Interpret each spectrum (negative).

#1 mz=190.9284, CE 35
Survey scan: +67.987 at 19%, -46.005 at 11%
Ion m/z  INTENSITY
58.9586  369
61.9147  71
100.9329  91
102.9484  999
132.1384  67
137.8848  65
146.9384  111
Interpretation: Likely inorganic or metal-containing ion. (p = 0.80). Eluted at 355 s.

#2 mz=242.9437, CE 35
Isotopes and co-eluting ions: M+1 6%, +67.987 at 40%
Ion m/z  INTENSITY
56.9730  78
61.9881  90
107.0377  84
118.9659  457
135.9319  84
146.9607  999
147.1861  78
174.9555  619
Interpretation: Likely inorganic or metal-containing ion. This scan alone may not settle the call. (p = 0.78). Eluted at 355 s.

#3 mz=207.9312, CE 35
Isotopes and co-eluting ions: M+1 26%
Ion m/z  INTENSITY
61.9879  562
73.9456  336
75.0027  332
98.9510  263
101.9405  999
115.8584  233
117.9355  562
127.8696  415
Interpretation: Likely inorganic or metal-containing ion. (p = 0.80). Eluted at 362 s.

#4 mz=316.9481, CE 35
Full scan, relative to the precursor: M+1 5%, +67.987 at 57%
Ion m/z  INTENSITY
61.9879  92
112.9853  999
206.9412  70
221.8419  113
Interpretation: Likely inorganic or metal-containing ion. (p = 0.80). Eluted at 361 s.

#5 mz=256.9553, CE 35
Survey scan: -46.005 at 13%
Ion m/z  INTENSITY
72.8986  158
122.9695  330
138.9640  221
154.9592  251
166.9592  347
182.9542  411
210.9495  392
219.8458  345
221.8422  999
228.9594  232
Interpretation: Likely inorganic or metal-containing ion. (p = 0.80). Eluted at 352 s.

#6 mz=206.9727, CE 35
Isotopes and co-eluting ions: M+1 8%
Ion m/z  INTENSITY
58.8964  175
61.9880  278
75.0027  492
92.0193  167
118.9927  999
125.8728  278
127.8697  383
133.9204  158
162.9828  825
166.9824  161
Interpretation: Likely inorganic or metal-containing ion. (p = 0.80). Eluted at 353 s.

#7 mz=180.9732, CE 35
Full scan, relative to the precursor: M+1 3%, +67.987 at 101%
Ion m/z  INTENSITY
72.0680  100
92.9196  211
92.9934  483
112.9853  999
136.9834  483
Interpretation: [M-H+HCOONa]- of C2HF3O2, probably Trifluoroacetic acid, O=C(O)C(F)(F)F. Another ion of the same compound would help confirm this. (p = 0.70). Eluted at 353 s.
Annotated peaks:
  112.9853 C2F3O2- loss of CHNaO2
  136.9834 C2HF3NaO2- loss of CO2

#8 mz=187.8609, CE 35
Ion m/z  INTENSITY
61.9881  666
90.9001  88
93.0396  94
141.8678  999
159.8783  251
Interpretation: Likely inorganic or metal-containing ion. (p = 0.80). Eluted at 351 s.

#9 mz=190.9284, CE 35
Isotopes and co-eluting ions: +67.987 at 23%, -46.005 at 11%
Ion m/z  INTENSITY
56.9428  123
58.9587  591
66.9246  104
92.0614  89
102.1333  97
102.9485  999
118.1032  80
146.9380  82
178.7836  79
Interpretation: Likely inorganic or metal-containing ion. (p = 0.80). Eluted at 360 s.

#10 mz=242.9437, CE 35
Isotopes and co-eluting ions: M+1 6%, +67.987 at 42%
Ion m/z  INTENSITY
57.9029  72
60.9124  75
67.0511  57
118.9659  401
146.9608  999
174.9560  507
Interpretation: Likely inorganic or metal-containing ion. This scan alone may not settle the call. (p = 0.78). Eluted at 360 s.

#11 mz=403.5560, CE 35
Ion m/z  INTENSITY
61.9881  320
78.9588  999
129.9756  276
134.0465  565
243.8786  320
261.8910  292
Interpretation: Likely inorganic or metal-containing ion. (p = 0.65). Eluted at 359 s.

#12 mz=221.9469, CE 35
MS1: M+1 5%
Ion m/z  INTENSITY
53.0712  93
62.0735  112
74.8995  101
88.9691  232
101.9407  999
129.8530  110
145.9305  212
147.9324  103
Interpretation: Likely metal adduct ion. (p = 0.60). Eluted at 352 s.

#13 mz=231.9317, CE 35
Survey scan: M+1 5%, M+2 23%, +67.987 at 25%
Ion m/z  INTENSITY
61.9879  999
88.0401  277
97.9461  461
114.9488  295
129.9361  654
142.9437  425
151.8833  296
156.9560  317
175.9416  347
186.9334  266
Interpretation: Likely inorganic or metal-containing ion. (p = 0.80). Eluted at 360 s.

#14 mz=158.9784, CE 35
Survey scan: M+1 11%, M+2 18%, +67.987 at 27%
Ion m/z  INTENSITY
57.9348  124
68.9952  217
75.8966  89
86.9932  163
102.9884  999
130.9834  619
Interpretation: Probably not a sample metabolite as such: magnesium adduct ion, MgC3H3O6-. (p = 0.86). Eluted at 355 s.

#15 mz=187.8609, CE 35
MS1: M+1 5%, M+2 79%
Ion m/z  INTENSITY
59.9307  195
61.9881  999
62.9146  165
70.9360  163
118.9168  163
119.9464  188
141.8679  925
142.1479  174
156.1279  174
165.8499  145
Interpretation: Likely inorganic or metal-containing ion. (p = 0.80). Eluted at 362 s.

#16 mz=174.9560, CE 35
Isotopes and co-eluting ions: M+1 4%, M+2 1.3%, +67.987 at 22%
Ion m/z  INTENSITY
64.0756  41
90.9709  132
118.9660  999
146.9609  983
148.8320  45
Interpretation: Probably not a sample metabolite as such: calcium adduct ion, CaC3H3O6-. (p = 0.89). Eluted at 354 s.

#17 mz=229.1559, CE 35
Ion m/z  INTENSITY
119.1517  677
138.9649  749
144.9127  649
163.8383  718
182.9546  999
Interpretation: The ion is C11H21N2O3-. This scan alone may not settle the call. Some main peaks are unassigned, so the spectrum may be mixed. The spectrum may be mixed. Eluted at 357 s.

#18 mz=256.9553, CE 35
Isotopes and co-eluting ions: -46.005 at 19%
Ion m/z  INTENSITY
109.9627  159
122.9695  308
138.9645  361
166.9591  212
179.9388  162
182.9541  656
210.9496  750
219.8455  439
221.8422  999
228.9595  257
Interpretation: Likely inorganic or metal-containing ion. (p = 0.80). Eluted at 357 s.

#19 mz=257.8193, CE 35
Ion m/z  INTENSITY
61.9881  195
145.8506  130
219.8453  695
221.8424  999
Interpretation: Likely inorganic or metal-containing ion. (p = 0.80). Eluted at 353 s.

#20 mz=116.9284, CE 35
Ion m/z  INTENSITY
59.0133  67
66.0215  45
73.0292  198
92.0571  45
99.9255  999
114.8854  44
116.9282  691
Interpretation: Likely inorganic or metal-containing ion. This scan alone may not settle the call. (p = 0.78). Eluted at 354 s.

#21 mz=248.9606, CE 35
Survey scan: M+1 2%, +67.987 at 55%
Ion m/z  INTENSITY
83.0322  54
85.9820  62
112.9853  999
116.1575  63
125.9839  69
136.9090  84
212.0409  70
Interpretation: Likely inorganic or metal-containing ion. (p = 0.65). Eluted at 356 s.

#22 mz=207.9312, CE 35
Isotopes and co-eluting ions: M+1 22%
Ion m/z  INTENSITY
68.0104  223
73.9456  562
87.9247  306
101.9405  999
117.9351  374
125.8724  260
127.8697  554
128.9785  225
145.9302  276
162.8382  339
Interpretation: Likely inorganic or metal-containing ion. (p = 0.80). Eluted at 356 s.

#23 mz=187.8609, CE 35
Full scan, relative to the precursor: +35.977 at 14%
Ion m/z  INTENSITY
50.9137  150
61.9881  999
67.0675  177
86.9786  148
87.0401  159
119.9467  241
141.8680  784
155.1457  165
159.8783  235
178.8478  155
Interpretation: Likely inorganic or metal-containing ion. (p = 0.80). Eluted at 356 s.

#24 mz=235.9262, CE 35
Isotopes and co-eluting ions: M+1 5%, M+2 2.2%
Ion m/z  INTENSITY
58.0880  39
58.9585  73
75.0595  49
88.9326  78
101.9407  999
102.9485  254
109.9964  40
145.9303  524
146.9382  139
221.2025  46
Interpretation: Likely inorganic or metal-containing ion. (p = 0.80). Eluted at 354 s.

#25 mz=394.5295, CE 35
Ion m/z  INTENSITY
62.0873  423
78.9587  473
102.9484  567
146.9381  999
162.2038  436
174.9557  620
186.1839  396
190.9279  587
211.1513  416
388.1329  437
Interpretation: Likely inorganic or metal-containing ion. This scan alone may not settle the call. (p = 0.78) The spectrum may be mixed. Eluted at 355 s.

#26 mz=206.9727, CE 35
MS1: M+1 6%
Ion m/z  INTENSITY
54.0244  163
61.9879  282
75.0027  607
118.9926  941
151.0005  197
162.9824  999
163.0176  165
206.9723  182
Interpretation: Likely inorganic or metal-containing ion. This scan alone may not settle the call. (p = 0.78). Eluted at 358 s.

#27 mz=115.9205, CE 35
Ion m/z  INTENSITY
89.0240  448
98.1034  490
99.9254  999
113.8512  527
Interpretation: Likely inorganic or metal-containing ion. This scan alone may not settle the call. (p = 0.78). Eluted at 360 s.

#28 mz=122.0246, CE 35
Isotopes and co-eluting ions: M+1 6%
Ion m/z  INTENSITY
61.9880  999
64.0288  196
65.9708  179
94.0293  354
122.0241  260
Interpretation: Best ion formula, uncertain: C6H4NO2-. This scan alone may not settle the call. Some main peaks are unassigned, so the spectrum may be mixed. Eluted at 358 s.

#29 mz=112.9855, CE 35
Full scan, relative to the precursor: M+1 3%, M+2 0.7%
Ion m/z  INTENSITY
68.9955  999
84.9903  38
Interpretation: [M-H]- of C2HF3O2, probably Trifluoroacetic acid, O=C(O)C(F)(F)F. (p = 0.81). Eluted at 354 s.
Annotated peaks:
  68.9955 CF3- loss of CO2
Candidates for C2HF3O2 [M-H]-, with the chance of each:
  Trifluoroacetic acid, O=C(O)C(F)(F)F (0.81)
  not listed (0.19)

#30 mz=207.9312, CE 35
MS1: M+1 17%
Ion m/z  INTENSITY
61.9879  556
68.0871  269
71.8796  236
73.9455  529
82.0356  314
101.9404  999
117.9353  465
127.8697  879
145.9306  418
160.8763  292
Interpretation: Likely inorganic or metal-containing ion. (p = 0.80). Eluted at 351 s.

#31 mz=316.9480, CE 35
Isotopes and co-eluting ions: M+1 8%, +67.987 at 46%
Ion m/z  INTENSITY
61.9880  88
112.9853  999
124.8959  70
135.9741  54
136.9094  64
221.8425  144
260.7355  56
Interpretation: Likely inorganic or metal-containing ion. (p = 0.80). Eluted at 355 s.

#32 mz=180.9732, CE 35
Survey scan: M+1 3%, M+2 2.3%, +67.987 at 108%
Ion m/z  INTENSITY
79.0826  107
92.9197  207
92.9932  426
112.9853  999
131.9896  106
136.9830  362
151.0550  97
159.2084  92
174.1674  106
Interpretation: [M-H+HCOONa]- of C2HF3O2, probably Trifluoroacetic acid, O=C(O)C(F)(F)F. Another ion of the same compound would help confirm this. (p = 0.73). Eluted at 358 s.
Annotated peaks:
  112.9853 C2F3O2- loss of CHNaO2
  136.9830 C2HF3NaO2- loss of CO2

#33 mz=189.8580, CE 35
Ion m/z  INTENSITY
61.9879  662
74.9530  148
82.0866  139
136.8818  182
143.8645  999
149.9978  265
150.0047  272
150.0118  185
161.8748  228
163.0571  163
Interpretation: Likely inorganic or metal-containing ion. (p = 0.80). Eluted at 350 s.

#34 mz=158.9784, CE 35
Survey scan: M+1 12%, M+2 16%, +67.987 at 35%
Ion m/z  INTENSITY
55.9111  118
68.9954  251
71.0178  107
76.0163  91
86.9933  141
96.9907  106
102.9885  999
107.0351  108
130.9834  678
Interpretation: Probably not a sample metabolite as such: magnesium adduct ion, MgC3H3O6-. (p = 0.86). Eluted at 360 s.

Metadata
Sample origin: Vibrio cholerae
Instrument: Thermo Fusion Orbitrap
Method: rp neg
Material: bacterial cells
Strain: N16961 background
This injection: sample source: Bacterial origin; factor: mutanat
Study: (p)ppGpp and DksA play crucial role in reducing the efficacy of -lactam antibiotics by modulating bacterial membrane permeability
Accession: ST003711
